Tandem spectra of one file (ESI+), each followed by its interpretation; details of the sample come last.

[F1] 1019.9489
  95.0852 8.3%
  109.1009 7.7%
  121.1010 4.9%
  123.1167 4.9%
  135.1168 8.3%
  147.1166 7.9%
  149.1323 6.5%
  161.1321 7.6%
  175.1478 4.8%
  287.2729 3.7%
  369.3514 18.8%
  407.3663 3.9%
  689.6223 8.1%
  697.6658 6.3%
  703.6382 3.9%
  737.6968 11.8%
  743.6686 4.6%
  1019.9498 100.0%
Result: Tentative composition C72H123O2+. Confidence 0.57. It comes off at 1744 s.
Ranked candidates for C72H122O2 [M+H]+: CC(C)CCCC(C)C1CCC2C3CC=C4CC(CCCCCCCCC=CCCCCCCCC(=O)OC5CCC6(C)C(=CCC7C6CCC6(C)C(C(C)CCCC(C)C)CCC76)C5)CCC4(C)C3CCC12C: 0.23; not listed: 0.77
Peak assignments: 1019.9498 C72H123O2+ precursor; 743.6686 C52H87O2+; 737.6968 C54H89+; 703.6382 C49H83O2+; 697.6658 C51H85+; 689.6223 C48H81O2+; 407.3663 C30H47+; 369.3514 C27H45+; 287.2729 C21H35+; 175.1478 C13H19+; 161.1321 C12H17+; 149.1323 C11H17+; 147.1166 C11H15+; 135.1168 C10H15+; 123.1167 C9H15+; 121.1010 C9H13+; 109.1009 C8H13+; 95.0852 C7H11+

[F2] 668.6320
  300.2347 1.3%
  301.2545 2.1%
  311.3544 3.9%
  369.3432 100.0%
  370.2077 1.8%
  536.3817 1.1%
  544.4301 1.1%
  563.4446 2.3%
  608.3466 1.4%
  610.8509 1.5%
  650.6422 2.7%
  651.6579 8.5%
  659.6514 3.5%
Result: The ion is C45H82NO2+. This scan alone may not settle the call. Some main peaks are unassigned, so the spectrum may be mixed. It comes off at 1748 s.

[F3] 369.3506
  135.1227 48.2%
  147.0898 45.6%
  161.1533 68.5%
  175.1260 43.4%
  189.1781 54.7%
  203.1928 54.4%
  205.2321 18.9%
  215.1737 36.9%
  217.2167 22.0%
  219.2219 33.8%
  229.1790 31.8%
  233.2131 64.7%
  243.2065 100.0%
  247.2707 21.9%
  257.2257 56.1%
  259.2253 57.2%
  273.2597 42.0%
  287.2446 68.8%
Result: Tentative composition C27H45+. This scan alone may not settle the call. Some main peaks are unassigned, so the spectrum may be mixed. It comes off at 1753 s.

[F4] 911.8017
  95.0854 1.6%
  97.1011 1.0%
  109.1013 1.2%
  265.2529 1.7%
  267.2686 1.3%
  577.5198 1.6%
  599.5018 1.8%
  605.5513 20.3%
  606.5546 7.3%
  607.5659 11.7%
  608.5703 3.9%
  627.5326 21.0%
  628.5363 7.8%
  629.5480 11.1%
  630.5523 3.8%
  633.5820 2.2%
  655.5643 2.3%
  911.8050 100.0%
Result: Likely formula C57H108O6 ([M+Na]+, ion C57H108NaO6+). Likely class: Glycerolipids. Confidence 0.87. It comes off at 1753 s.
Peak assignments: 911.8050 C57H108NaO6+ precursor; 655.5643 C41H76NaO4+; 633.5820 C41H77O4+; 627.5326 C39H72NaO4+; 605.5513 C39H73O4+; 599.5018 C37H68NaO4+; 577.5198 C37H69O4+; 267.2686 C18H35O+; 265.2529 C18H33O+; 109.1013 C8H13+; 97.1011 C7H13+; 95.0854 C7H11+

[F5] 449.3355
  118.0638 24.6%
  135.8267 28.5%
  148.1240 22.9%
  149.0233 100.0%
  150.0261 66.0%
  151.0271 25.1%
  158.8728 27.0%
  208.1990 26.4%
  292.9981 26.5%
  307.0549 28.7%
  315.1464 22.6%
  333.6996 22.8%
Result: Tentative composition C26H45N2O4+. This scan alone may not settle the call. It comes off at 1762 s.

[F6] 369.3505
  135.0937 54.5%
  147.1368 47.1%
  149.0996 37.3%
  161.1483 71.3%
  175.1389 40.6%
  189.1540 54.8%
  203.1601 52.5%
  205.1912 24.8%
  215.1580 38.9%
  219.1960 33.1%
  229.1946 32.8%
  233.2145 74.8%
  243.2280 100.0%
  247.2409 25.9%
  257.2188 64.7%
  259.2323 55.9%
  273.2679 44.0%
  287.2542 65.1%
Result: Tentative composition C27H45+. This scan alone may not settle the call. Some main peaks are unassigned, so the spectrum may be mixed. It comes off at 1764 s.

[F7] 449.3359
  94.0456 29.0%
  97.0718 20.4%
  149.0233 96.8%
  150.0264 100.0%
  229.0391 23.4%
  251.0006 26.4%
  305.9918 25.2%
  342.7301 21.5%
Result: Tentative composition C26H45N2O4+. This scan alone may not settle the call. It comes off at 1772 s.

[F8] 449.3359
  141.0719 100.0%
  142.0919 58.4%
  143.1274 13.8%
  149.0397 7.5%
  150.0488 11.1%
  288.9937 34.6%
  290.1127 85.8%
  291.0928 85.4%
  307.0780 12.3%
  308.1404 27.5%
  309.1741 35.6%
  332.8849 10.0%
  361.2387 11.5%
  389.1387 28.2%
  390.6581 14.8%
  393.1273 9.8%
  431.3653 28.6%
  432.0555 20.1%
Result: Tentative composition C26H45N2O4+. This scan alone may not settle the call. Some main peaks are unassigned, so the spectrum may be mixed. It comes off at 1773 s.

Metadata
Organism or sample type: Homo sapiens
Sample metadata: extract: modified Folch chloroform/methanol; method: LC-MS positive mode, Orbitrap Velos, CSH column; material: plasma
Dataset: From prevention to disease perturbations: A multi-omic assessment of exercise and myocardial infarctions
